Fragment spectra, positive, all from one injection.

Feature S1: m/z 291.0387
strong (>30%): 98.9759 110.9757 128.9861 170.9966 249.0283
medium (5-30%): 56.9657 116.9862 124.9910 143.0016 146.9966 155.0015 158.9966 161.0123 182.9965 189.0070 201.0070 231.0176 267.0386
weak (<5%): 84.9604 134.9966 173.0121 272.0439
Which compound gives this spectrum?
Probably not a sample metabolite as such: calcium adduct ion, CaC9H15O8+. Energy setting: 27.5.

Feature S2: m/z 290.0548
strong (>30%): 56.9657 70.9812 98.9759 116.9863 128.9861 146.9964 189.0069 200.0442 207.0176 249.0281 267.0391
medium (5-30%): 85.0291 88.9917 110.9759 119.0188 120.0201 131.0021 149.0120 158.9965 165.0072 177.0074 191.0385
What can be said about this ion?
Small ions: 85.0291 C4H5O2+. Energy setting: 27.5.

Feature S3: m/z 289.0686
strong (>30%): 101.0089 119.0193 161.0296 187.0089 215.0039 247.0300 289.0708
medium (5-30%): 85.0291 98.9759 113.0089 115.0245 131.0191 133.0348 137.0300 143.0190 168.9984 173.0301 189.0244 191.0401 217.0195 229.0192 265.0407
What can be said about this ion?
Small ions: 85.0291 C4H5O2+. Energy setting: 27.5.

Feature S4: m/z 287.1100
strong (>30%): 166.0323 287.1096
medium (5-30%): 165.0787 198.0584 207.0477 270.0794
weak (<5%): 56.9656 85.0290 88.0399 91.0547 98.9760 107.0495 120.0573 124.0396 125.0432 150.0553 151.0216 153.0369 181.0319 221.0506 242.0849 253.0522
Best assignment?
Small ions: 124.0396 C6H6NO2+, 91.0547 C7H7+, 88.0399 C3H6NO2+, 85.0290 C4H5O2+. Energy setting: 27.5.

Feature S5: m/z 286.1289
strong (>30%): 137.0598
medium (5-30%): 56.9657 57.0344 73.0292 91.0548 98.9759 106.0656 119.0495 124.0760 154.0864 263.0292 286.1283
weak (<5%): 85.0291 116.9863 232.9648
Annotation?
Ion formula probably C13H20NO6+. Energy setting: 27.5.
Assigned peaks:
57.0344 C3H5O+
73.0292 C3H5O2+
85.0291 C4H5O2+
91.0548 C7H7+
106.0656 C7H8N+
119.0495 C8H7O+
124.0760 C7H10NO+
137.0598 C8H9O2+
154.0864 C8H12NO2+
286.1283 C13H20NO6+ precursor

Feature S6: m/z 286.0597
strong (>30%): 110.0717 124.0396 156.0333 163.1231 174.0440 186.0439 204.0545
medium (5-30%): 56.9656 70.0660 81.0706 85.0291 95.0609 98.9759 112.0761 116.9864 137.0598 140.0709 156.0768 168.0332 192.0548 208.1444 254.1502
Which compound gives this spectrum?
Small ions: 156.0768 C6H10N3O2+, 140.0709 C7H10NO2+, 124.0396 C6H6NO2+, 112.0761 C6H10NO+, 110.0717 C5H8N3+, 95.0609 C5H7N2+, 85.0291 C4H5O2+, 81.0706 C6H9+. Possible markers: 110.0717 (histidine immonium). Energy setting: 27.5.

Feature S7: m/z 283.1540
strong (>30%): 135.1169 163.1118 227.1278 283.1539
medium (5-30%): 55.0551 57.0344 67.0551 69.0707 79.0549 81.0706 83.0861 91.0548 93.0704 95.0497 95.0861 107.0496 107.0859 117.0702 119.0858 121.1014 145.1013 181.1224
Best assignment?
C15H23O5+; most likely C15H22O5 as [M+H]+. No structure assigned. Energy setting: 27.5.
Assigned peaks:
55.0551 C4H7+
57.0344 C3H5O+
67.0551 C5H7+
69.0707 C5H9+
79.0549 C6H7+
81.0706 C6H9+
83.0861 C6H11+
91.0548 C7H7+
93.0704 C7H9+
95.0497 C6H7O+
95.0861 C7H11+
107.0496 C7H7O+
107.0859 C8H11+
117.0702 C9H9+
119.0858 C9H11+
121.1014 C9H13+
135.1169 C10H15+
145.1013 C11H13+
163.1118 C11H15O+
181.1224 C11H17O2+
227.1278 C12H19O4+
283.1539 C15H23O5+ precursor

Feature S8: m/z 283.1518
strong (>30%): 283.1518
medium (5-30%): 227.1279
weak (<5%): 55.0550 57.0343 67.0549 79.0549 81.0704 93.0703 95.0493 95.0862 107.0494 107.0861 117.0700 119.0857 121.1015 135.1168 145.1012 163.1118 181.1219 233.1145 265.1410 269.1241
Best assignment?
Mass differences fit H2O to 265.1410. Small ions: 145.1012 C11H13+, 121.1015 C9H13+, 119.0857 C9H11+, 117.0700 C9H9+, 107.0861 C8H11+, 95.0862 C7H11+, 93.0703 C7H9+, 81.0704 C6H9+, 79.0549 C6H7+, 67.0549 C5H7+. Energy setting: 27.5.

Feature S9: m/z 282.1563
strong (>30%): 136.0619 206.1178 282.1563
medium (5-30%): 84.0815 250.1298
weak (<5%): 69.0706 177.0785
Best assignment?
Ion formula probably C12H20N5O3+. Energy setting: 27.5.
Assigned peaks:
84.0815 C5H10N+
136.0619 C5H6N5+
177.0785 C8H9N4O+
250.1298 C11H16N5O2+
282.1563 C12H20N5O3+ precursor

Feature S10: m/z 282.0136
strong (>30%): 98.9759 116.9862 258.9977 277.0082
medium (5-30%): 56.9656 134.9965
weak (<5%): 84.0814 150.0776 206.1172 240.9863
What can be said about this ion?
Probably not a sample metabolite as such: calcium adduct ion, CaC6H12NO9+. Energy setting: 27.5.

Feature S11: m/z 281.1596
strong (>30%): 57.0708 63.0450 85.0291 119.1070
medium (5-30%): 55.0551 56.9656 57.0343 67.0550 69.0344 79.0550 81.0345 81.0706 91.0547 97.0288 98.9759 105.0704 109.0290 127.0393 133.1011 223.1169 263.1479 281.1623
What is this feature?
Mass differences fit C6H10O5 to 119.1070. Small ions: 119.1070 C6H15O2+, 85.0291 C4H5O2+, 81.0706 C6H9+, 79.0550 C6H7+. Energy setting: 27.5.

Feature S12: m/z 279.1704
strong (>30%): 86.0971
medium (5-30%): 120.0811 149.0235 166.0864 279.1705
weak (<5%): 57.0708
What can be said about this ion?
[M+H]+ of C15H22N2O3; a weak lead is H-Leu-Phe-OH, CC(C)CC(N)C(=O)NC(Cc1ccccc1)C(=O)O or something close to it. Energy setting: 27.5.
Possible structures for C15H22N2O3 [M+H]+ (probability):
H-Leu-Phe-OH, CC(C)CC(N)C(=O)NC(Cc1ccccc1)C(=O)O (0.51)
H-Ile-Phe, CCC(C)C(N)C(=O)NC(Cc1ccccc1)C(=O)O (0.06)
other (0.43)
Assigned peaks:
86.0971 C5H12N+
120.0811 C8H10N+
149.0235 C8H5O3+
166.0864 C9H12NO2+
279.1705 C15H23N2O3+ precursor

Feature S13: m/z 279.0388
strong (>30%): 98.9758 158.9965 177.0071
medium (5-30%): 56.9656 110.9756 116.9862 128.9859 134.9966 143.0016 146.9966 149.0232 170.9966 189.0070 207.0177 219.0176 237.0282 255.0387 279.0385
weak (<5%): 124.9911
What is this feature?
Probably not a sample metabolite as such: calcium adduct ion, CaC8H15O8+. Energy setting: 27.5.

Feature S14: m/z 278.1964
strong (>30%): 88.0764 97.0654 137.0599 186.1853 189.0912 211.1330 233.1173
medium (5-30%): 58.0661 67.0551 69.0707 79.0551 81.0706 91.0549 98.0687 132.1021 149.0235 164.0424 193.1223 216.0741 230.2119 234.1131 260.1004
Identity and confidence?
Ion formula probably C13H28NO5+. Energy setting: 27.5.
Assigned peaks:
67.0551 C5H7+
69.0707 C5H9+
79.0551 C6H7+
81.0706 C6H9+
91.0549 C7H7+
97.0654 C6H9O+
137.0599 C8H9O2+
186.1853 C11H24NO+
193.1223 C12H17O2+
211.1330 C12H19O3+

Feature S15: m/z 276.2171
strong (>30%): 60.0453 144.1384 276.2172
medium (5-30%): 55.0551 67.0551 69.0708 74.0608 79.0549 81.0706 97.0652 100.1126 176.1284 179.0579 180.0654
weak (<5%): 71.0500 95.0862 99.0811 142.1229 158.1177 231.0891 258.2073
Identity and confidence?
C14H30NO4+; most likely C14H29NO4 as [M+H]+. No structure assigned. Energy setting: 27.5.
Assigned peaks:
55.0551 C4H7+
60.0453 C2H6NO+
67.0551 C5H7+
69.0708 C5H9+
71.0500 C4H7O+
74.0608 C3H8NO+
79.0549 C6H7+
81.0706 C6H9+
95.0862 C7H11+
97.0652 C6H9O+
99.0811 C6H11O+
100.1126 C6H14N+
144.1384 C8H18NO+
176.1284 C8H18NO3+
276.2172 C14H30NO4+ precursor

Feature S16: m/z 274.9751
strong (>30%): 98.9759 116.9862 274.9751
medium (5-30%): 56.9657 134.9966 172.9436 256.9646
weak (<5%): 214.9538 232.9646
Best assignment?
Reads as inorganic or metal-containing ion. Energy setting: 27.5.

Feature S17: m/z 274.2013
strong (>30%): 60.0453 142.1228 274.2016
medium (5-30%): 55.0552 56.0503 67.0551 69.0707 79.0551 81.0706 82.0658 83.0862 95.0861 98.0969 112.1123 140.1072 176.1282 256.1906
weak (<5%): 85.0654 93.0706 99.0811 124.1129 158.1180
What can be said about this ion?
C14H28NO4+; most likely C14H27NO4 as [M+H]+. No structure assigned. Energy setting: 27.5.
Assigned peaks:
55.0552 C4H7+
56.0503 C3H6N+
60.0453 C2H6NO+
67.0551 C5H7+
69.0707 C5H9+
79.0551 C6H7+
81.0706 C6H9+
82.0658 C5H8N+
83.0862 C6H11+
85.0654 C5H9O+
93.0706 C7H9+
95.0861 C7H11+
98.0969 C6H12N+
99.0811 C6H11O+
112.1123 C7H14N+
124.1129 C8H14N+
140.1072 C8H14NO+
142.1228 C8H16NO+
158.1180 C8H16NO2+
176.1282 C8H18NO3+
256.1906 C14H26NO3+
274.2016 C14H28NO4+ precursor

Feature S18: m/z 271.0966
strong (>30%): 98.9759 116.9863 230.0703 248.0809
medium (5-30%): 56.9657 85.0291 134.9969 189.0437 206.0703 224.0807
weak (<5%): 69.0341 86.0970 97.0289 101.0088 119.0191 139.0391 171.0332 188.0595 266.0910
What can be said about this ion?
Probably not a sample metabolite as such: calcium adduct ion, CaC10H19N2O4+. Energy setting: 27.5.

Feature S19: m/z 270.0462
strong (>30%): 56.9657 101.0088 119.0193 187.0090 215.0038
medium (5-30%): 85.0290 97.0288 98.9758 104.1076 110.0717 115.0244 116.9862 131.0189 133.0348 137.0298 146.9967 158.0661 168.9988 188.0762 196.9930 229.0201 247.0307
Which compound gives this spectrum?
No annotation. Energy setting: 27.5.

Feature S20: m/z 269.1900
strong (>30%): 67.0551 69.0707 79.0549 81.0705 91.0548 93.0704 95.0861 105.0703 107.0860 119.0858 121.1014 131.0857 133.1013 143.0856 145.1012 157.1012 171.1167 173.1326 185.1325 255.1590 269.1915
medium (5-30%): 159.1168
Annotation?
Ion formula C19H25O+; adduct and structure open. Energy setting: 27.5.
Assigned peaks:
67.0551 C5H7+
69.0707 C5H9+
79.0549 C6H7+
81.0705 C6H9+
91.0548 C7H7+
93.0704 C7H9+
95.0861 C7H11+
105.0703 C8H9+
107.0860 C8H11+
119.0858 C9H11+
121.1014 C9H13+
131.0857 C10H11+
133.1013 C10H13+
143.0856 C11H11+
145.1012 C11H13+
157.1012 C12H13+
159.1168 C12H15+
171.1167 C13H15+
173.1326 C13H17+
185.1325 C14H17+
269.1915 C19H25O+ precursor

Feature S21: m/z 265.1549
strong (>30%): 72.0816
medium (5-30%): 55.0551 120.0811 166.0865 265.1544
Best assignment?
[M+H]+ of C14H20N2O3; probably Valylphenylalanine, CC(C)C(N)C(=O)NC(Cc1ccccc1)C(=O)O or a near isomer. Energy setting: 27.5.
Possible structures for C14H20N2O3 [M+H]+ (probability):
Valylphenylalanine, CC(C)C(N)C(=O)NC(Cc1ccccc1)C(=O)O (0.77)
other (0.23)
Assigned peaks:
55.0551 C4H7+
72.0816 C4H10N+
120.0811 C8H10N+
166.0865 C9H12NO2+
265.1544 C14H21N2O3+ precursor

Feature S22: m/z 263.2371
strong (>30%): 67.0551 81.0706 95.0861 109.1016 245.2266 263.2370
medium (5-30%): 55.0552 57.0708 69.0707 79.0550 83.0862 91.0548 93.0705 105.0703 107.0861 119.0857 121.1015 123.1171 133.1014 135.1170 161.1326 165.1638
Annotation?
Ion formula C18H31O+; adduct and structure open. Class: Fatty Acyls. Energy setting: 27.5.
Assigned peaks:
55.0552 C4H7+
57.0708 C4H9+
67.0551 C5H7+
69.0707 C5H9+
79.0550 C6H7+
81.0706 C6H9+
83.0862 C6H11+
91.0548 C7H7+
93.0705 C7H9+
95.0861 C7H11+
105.0703 C8H9+
107.0861 C8H11+
109.1016 C8H13+
119.0857 C9H11+
121.1015 C9H13+
123.1171 C9H15+
133.1014 C10H13+
135.1170 C10H15+
161.1326 C12H17+
165.1638 C12H21+
245.2266 C18H29+
263.2370 C18H31O+ precursor

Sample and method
Species named by the depositors: Boehmeria nivea
Acquired on: Q Exactive
Study: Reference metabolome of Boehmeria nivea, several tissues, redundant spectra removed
